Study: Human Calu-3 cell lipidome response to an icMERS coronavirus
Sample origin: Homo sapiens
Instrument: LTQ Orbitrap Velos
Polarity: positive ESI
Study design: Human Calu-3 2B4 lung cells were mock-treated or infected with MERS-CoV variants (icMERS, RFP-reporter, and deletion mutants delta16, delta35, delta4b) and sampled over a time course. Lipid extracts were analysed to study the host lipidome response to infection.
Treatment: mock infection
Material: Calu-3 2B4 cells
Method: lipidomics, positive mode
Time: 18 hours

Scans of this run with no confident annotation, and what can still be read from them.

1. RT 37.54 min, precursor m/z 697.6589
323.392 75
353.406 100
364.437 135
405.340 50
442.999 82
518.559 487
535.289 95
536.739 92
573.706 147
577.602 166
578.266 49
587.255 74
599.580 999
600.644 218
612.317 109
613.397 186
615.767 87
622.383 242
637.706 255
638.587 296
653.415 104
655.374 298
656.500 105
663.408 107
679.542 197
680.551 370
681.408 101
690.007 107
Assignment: The ion is C44H86N2NaO2+. Another ion of the same compound would help confirm this.

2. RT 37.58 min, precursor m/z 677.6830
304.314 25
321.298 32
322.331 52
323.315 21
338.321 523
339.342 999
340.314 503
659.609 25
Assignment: Best ion formula, uncertain: C44H87N2O2+. The selected precursor is its M+2 isotope peak.

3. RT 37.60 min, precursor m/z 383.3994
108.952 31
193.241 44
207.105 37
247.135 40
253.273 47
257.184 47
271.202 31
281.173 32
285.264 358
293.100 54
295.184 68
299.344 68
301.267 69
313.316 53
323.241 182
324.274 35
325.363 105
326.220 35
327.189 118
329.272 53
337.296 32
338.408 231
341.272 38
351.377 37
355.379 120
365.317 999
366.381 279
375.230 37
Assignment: Best ion formula, uncertain: C24H51N2O+. A better scan would help confirm this.
